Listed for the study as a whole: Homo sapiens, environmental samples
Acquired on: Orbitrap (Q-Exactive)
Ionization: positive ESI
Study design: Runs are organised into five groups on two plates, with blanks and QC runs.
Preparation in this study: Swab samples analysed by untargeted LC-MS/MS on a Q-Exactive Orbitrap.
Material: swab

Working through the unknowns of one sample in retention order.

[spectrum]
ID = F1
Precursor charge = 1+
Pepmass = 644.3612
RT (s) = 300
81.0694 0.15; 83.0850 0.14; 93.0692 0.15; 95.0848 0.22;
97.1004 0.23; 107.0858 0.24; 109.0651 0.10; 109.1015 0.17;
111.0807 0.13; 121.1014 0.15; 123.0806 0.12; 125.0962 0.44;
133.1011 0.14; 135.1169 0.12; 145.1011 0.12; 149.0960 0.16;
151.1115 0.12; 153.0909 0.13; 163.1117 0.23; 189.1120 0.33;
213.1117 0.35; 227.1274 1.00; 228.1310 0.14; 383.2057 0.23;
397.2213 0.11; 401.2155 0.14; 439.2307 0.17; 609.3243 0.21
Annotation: Tentative composition C30H55NNaO12+. This ion alone may not settle the call. Confidence 0.66.
Peak formulas, by exact mass: 81.0694 C6H9+ | 83.0850 C6H11+ | 93.0692 C7H9+ | 95.0848 C7H11+ | 97.1004 C7H13+ | 107.0858 C8H11+ | 109.0651 C7H9O+ | 109.1015 C8H13+ | 111.0807 C7H11O+ | 135.1169 C10H15+ | 145.1011 C11H13+ | 151.1115 C10H15O+ | 163.1117 C11H15O+ | 189.1120 C9H17O4+ | 213.1117 C11H17O4+ | 227.1274 C12H19O4+ | 439.2307 C21H36NaO8+

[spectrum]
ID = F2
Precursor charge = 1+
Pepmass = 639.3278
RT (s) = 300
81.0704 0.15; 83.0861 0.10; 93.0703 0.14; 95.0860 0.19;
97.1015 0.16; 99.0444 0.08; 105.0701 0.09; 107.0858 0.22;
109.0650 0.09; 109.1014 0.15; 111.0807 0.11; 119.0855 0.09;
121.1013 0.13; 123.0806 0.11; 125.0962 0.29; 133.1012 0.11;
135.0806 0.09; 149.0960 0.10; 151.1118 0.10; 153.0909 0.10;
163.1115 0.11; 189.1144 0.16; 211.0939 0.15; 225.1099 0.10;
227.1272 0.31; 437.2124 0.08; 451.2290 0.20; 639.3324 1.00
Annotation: Small ions: 119.0855 C9H11+, 111.0807 C7H11O+, 109.1014 C8H13+, 109.0650 C7H9O+, 107.0858 C8H11+, 105.0701 C8H9+, 99.0444 C5H7O2+, 97.1015 C7H13+, 95.0860 C7H11+, 93.0703 C7H9+, 83.0861 C6H11+, 81.0704 C6H9+.

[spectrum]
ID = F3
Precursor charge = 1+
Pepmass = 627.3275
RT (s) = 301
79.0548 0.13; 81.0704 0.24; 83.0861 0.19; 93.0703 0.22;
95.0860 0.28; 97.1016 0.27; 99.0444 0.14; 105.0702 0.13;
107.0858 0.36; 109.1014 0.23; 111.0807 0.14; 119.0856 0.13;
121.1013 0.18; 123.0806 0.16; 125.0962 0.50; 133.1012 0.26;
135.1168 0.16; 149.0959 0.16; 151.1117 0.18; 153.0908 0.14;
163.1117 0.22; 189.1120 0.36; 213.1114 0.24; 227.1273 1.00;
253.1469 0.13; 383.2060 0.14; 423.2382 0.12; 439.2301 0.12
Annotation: Small ions: 135.1168 C10H15+, 119.0856 C9H11+, 111.0807 C7H11O+, 109.1014 C8H13+, 107.0858 C8H11+, 105.0702 C8H9+, 99.0444 C5H7O2+, 97.1016 C7H13+, 95.0860 C7H11+, 93.0703 C7H9+, 83.0861 C6H11+, 81.0704 C6H9+, 79.0548 C6H7+. Candidate ion formulas, none certain: C34H47N2O9+ 0.10.

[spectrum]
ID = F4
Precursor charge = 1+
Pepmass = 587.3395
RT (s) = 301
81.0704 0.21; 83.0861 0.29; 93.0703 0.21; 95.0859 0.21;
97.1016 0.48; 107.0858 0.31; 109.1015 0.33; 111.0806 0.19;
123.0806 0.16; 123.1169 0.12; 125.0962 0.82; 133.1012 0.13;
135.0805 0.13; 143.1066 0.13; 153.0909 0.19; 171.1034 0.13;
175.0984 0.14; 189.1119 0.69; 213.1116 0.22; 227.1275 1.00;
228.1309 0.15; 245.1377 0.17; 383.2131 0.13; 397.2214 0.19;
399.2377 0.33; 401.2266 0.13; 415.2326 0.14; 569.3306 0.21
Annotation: Tentative composition C30H51O11+.
Peak formulas, by exact mass: 81.0704 C6H9+ | 83.0861 C6H11+ | 93.0703 C7H9+ | 95.0859 C7H11+ | 97.1016 C7H13+ | 107.0858 C8H11+ | 109.1015 C8H13+ | 111.0806 C7H11O+ | 123.1169 C9H15+ | 143.1066 C8H15O2+ | 189.1119 C9H17O4+ | 213.1116 C11H17O4+ | 227.1275 C12H19O4+ | 245.1377 C12H21O5+ | 397.2214 C21H33O7+ (loss of C9H18O4) | 399.2377 C21H35O7+ (loss of C9H16O4) | 415.2326 C21H35O8+ (loss of C9H16O3) | 569.3306 C30H49O10+ (loss of H2O)

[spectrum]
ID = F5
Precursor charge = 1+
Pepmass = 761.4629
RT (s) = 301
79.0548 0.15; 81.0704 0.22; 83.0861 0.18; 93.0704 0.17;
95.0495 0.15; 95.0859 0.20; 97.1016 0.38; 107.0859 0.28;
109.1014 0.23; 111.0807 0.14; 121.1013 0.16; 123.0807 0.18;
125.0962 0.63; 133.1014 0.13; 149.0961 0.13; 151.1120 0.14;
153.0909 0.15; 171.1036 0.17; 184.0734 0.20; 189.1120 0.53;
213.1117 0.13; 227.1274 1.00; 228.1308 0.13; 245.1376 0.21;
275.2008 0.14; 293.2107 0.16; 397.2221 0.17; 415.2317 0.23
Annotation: Small ions: 151.1120 C10H15O+, 111.0807 C7H11O+, 109.1014 C8H13+, 107.0859 C8H11+, 97.1016 C7H13+, 95.0859 C7H11+, 95.0495 C6H7O+, 93.0704 C7H9+, 83.0861 C6H11+, 81.0704 C6H9+, 79.0548 C6H7+.

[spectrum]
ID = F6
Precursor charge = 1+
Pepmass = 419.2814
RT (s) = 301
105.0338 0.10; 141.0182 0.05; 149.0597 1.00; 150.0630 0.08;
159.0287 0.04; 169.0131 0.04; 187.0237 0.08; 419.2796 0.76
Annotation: Candidate ion formulas, none certain: C22H43O5S+ 0.20.

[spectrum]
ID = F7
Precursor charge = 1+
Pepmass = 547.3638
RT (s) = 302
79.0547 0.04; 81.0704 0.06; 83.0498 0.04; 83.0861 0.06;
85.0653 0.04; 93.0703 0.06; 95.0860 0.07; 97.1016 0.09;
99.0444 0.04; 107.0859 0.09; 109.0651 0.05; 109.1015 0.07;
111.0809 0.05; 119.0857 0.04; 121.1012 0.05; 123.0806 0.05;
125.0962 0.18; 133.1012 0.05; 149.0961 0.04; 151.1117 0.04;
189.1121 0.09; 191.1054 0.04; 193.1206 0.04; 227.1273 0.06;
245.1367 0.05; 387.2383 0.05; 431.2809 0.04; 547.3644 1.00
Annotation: Candidate ion formulas, none certain: C32H51O7+ 0.58. If C32H51O7+: peaks explained: 431.2809 C26H39O5+, 387.2383 C20H35O7+, 227.1273 C12H19O4+, 189.1121 C9H17O4+, 151.1117 C10H15O+, 119.0857 C9H11+, 111.0809 C7H11O+, 109.1015 C8H13+, 109.0651 C7H9O+, 107.0859 C8H11+, 99.0444 C5H7O2+, 97.1016 C7H13+, 95.0860 C7H11+, 93.0703 C7H9+, 85.0653 C5H9O+, 83.0861 C6H11+, 83.0498 C5H7O+, 81.0704 C6H9+, 79.0547 C6H7+. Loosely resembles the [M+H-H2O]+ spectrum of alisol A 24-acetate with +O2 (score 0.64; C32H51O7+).

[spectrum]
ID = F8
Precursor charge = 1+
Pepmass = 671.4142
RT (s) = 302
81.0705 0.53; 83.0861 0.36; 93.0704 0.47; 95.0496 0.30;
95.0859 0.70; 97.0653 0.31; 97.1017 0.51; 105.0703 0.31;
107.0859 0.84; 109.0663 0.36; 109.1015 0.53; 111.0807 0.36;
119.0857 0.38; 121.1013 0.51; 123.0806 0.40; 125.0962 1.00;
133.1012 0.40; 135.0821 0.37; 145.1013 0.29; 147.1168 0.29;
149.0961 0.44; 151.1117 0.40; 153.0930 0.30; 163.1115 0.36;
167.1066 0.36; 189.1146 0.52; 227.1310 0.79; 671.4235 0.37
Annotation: Tentative composition C34H59N2O11+. This ion alone may not settle the call. Confidence 0.62.
Peak formulas, by exact mass: 81.0705 C6H9+ | 83.0861 C6H11+ | 93.0704 C7H9+ | 95.0496 C6H7O+ | 95.0859 C7H11+ | 97.0653 C6H9O+ | 97.1017 C7H13+ | 105.0703 C8H9+ | 107.0859 C8H11+ | 109.1015 C8H13+ | 111.0807 C7H11O+ | 119.0857 C9H11+ | 145.1013 C11H13+ | 147.1168 C11H15+ | 151.1117 C10H15O+ | 163.1115 C11H15O+ | 167.1066 C10H15O2+ | 189.1146 C12H15NO+• | 227.1310 C15H17NO+•

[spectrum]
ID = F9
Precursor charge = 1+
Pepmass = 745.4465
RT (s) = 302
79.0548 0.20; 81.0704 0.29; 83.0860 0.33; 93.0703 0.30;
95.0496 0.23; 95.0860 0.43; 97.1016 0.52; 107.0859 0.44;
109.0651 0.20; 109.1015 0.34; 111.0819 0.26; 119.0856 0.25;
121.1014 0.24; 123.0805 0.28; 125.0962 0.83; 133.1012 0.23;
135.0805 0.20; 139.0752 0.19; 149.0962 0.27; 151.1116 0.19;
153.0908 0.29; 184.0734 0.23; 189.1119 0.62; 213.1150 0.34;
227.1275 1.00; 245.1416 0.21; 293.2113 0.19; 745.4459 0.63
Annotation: Small ions: 119.0856 C9H11+, 109.1015 C8H13+, 109.0651 C7H9O+, 107.0859 C8H11+, 97.1016 C7H13+, 95.0860 C7H11+, 95.0496 C6H7O+, 93.0703 C7H9+, 83.0860 C6H11+, 81.0704 C6H9+, 79.0548 C6H7+. Candidate ion formulas, none certain: C49H61O6+ 0.22; C37H65N2O13+ 0.11.

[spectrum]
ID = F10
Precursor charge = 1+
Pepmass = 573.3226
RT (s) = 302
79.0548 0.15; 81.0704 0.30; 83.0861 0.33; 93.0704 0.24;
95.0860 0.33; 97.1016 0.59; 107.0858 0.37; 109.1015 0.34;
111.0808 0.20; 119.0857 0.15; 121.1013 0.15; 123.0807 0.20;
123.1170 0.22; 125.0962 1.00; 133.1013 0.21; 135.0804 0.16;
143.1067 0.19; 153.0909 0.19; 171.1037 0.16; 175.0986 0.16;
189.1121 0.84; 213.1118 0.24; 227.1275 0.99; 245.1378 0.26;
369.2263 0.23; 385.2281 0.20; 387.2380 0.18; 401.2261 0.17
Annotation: Small ions: 123.1170 C9H15+, 119.0857 C9H11+, 111.0808 C7H11O+, 109.1015 C8H13+, 107.0858 C8H11+, 97.1016 C7H13+, 95.0860 C7H11+, 93.0704 C7H9+, 83.0861 C6H11+, 81.0704 C6H9+, 79.0548 C6H7+. Candidate ion formulas, none certain: C36H45O6+ 0.11.

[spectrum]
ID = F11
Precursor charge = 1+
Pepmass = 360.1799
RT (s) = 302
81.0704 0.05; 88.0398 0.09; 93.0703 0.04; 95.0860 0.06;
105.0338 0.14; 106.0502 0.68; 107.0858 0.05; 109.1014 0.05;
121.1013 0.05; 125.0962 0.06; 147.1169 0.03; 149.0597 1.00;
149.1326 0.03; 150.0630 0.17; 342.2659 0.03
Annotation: Tentative composition C20H26NO5+. This scan alone may not settle the call. Confidence 0.67.
Peak formulas, by exact mass: 81.0704 C6H9+ | 95.0860 C7H11+ | 105.0338 C7H5O+ | 107.0858 C8H11+ | 109.1014 C8H13+ | 149.0597 C9H9O2+

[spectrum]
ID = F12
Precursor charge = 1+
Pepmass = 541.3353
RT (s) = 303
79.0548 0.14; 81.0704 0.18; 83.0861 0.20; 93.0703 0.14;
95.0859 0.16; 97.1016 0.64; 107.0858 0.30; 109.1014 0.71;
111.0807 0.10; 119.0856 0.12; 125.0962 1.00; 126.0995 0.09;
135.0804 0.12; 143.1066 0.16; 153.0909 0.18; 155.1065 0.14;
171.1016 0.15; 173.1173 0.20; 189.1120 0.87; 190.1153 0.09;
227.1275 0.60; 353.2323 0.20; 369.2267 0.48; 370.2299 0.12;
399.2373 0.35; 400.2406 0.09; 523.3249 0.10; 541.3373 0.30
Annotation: Candidate ion formulas, none certain: C29H49O9+ 0.84. If C29H49O9+: fragments: 523.3249 C29H47O8+, 399.2373 C21H35O7+, 369.2267 C20H33O6+, 353.2323 C20H33O5+, 227.1275 C12H19O4+, 189.1120 C9H17O4+, 173.1173 C9H17O3+, 171.1016 C9H15O3+, 155.1065 C9H15O2+, 143.1066 C8H15O2+, 119.0856 C9H11+, 111.0807 C7H11O+, 109.1014 C8H13+, 107.0858 C8H11+, 97.1016 C7H13+, 95.0859 C7H11+, 93.0703 C7H9+, 83.0861 C6H11+, 81.0704 C6H9+, 79.0548 C6H7+.

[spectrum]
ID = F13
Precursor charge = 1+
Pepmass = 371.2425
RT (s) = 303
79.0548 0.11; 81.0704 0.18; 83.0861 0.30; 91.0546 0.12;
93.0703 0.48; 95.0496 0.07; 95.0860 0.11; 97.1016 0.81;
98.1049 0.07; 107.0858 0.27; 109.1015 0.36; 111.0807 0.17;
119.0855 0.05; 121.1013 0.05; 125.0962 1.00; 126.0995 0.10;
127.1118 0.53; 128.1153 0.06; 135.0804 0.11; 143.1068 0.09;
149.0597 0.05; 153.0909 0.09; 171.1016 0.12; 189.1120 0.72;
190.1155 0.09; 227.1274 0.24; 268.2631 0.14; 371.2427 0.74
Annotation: Ion C20H35O6+, likely [M+H]+ of C20H34O6; structure open. Confidence 0.82.
Peak formulas, by exact mass: 79.0548 C6H7+ | 81.0704 C6H9+ | 83.0861 C6H11+ | 91.0546 C7H7+ | 93.0703 C7H9+ | 95.0496 C6H7O+ | 95.0860 C7H11+ | 97.1016 C7H13+ | 107.0858 C8H11+ | 109.1015 C8H13+ | 111.0807 C7H11O+ | 119.0855 C9H11+ | 127.1118 C8H15O+ | 143.1068 C8H15O2+ | 149.0597 C9H9O2+ | 171.1016 C9H15O3+ | 189.1120 C9H17O4+ (loss of C11H18O2) | 227.1274 C12H19O4+ (loss of C8H16O2) | 371.2427 precursor

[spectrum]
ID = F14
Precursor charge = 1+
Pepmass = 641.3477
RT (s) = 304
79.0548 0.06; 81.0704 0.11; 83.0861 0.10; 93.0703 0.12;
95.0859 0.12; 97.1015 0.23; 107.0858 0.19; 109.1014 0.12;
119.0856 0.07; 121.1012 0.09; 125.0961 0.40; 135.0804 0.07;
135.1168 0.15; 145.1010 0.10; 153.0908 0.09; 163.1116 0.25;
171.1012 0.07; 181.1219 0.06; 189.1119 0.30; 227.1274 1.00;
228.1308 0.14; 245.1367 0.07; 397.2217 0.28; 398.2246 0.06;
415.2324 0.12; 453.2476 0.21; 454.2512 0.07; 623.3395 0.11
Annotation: Precursor loses H2O to 623.3395. Small ions: 145.1010 C11H13+, 135.1168 C10H15+, 119.0856 C9H11+, 109.1014 C8H13+, 107.0858 C8H11+, 97.1015 C7H13+, 95.0859 C7H11+, 93.0703 C7H9+, 83.0861 C6H11+, 81.0704 C6H9+, 79.0548 C6H7+.

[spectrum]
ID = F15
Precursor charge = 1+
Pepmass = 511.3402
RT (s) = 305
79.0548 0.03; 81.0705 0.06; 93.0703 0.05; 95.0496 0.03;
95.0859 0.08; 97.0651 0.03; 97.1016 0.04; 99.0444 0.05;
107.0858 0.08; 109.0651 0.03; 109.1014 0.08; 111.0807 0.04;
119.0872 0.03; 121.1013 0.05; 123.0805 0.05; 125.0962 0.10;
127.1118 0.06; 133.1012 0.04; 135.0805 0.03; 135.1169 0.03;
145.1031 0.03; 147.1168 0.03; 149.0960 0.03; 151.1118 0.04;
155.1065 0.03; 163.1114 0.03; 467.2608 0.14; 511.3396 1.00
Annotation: Tentative composition C30H48NaO5+. Confidence 0.62.
Peak formulas, by exact mass: 79.0548 C6H7+ | 81.0705 C6H9+ | 93.0703 C7H9+ | 95.0496 C6H7O+ | 95.0859 C7H11+ | 97.0651 C6H9O+ | 97.1016 C7H13+ | 99.0444 C5H7O2+ | 107.0858 C8H11+ | 109.0651 C7H9O+ | 109.1014 C8H13+ | 111.0807 C7H11O+ | 127.1118 C8H15O+ | 135.1169 C10H15+ | 147.1168 C11H15+ | 151.1118 C10H15O+ | 155.1065 C9H15O2+ | 163.1114 C11H15O+ | 511.3396 precursor

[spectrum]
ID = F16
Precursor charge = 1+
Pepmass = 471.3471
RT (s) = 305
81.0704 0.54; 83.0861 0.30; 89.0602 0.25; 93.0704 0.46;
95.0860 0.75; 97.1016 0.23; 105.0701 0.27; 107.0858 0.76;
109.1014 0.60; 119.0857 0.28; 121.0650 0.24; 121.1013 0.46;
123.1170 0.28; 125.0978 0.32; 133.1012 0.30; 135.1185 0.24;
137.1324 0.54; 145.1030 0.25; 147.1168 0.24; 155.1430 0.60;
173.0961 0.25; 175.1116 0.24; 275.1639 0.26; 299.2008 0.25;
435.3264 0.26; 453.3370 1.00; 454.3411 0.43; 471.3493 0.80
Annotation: Ion C30H47O4+, likely [M+H]+ of C30H46O4; structure open. Confidence 0.82.
Peak formulas, by exact mass: 81.0704 C6H9+ | 83.0861 C6H11+ | 93.0704 C7H9+ | 95.0860 C7H11+ | 97.1016 C7H13+ | 105.0701 C8H9+ | 107.0858 C8H11+ | 109.1014 C8H13+ | 119.0857 C9H11+ | 121.0650 C8H9O+ | 123.1170 C9H15+ | 137.1324 C10H17+ | 147.1168 C11H15+ | 155.1430 C10H19O+ | 173.0961 C12H13O+ | 175.1116 C12H15O+ | 275.1639 C17H23O3+ (loss of C13H24O) | 299.2008 C20H27O2+ (loss of C10H20O2) | 435.3264 C30H43O2+ (loss of 2 H2O) | 453.3370 C30H45O3+ (loss of H2O) | 471.3493 precursor
Structure candidates for C30H46O4 [M+H]+, most likely first: CC(C)C(=O)CCC(C)C1CCC2(C)C3=C(C(=O)CC12C)C1(C)CCC(O)C(C)(C)C1CC3=O 11% | 11-Keto-beta-boswellic acid, CC1CCC2(C)CCC3(C)C(=CC(=O)C4C5(C)CCC(O)C(C)(C(=O)O)C5CCC43C)C2C1C 4% | other 85%

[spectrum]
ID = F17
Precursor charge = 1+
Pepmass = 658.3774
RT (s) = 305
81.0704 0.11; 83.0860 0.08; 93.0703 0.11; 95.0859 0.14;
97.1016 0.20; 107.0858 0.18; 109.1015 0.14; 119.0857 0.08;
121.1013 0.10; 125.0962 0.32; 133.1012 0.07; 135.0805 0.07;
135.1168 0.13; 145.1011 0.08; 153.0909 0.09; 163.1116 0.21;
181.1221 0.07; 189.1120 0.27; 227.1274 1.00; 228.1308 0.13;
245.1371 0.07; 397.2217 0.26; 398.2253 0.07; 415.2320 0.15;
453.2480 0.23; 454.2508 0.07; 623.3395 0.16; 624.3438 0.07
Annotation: Precursor loses H2O + NH3 to 623.3395. Small ions: 145.1011 C11H13+, 135.1168 C10H15+, 119.0857 C9H11+, 109.1015 C8H13+, 107.0858 C8H11+, 97.1016 C7H13+, 95.0859 C7H11+, 93.0703 C7H9+, 83.0860 C6H11+, 81.0704 C6H9+.

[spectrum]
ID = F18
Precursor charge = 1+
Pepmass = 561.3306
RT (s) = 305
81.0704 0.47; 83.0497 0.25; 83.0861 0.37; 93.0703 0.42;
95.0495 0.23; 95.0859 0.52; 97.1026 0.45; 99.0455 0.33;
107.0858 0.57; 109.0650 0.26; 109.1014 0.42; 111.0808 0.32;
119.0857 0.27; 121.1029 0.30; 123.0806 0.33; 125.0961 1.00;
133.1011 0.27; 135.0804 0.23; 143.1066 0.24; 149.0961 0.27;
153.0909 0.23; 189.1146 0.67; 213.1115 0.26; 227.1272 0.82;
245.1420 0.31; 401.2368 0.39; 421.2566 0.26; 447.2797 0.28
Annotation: Small ions: 119.0857 C9H11+, 111.0808 C7H11O+, 109.1014 C8H13+, 109.0650 C7H9O+, 107.0858 C8H11+, 95.0859 C7H11+, 95.0495 C6H7O+, 93.0703 C7H9+, 83.0861 C6H11+, 83.0497 C5H7O+, 81.0704 C6H9+.

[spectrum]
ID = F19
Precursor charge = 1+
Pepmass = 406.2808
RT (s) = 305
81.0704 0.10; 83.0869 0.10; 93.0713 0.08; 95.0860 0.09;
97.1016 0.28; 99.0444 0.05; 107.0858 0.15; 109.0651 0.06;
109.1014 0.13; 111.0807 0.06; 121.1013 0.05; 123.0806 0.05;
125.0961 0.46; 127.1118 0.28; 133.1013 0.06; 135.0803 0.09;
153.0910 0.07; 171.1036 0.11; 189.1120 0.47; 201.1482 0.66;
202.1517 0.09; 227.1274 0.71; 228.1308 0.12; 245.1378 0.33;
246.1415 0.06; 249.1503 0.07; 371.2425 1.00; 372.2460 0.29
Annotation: Tentative composition C20H40NO7+.
Peak formulas, by exact mass: 81.0704 C6H9+ | 95.0860 C7H11+ | 97.1016 C7H13+ | 99.0444 C5H7O2+ | 107.0858 C8H11+ | 109.0651 C7H9O+ | 109.1014 C8H13+ | 111.0807 C7H11O+ | 127.1118 C8H15O+ | 171.1036 C12H13N+• | 189.1120 C9H17O4+ | 201.1482 C11H21O3+ | 245.1378 C12H21O5+ (loss of C8H19NO2) | 371.2425 C20H35O6+ (loss of H2O + NH3)
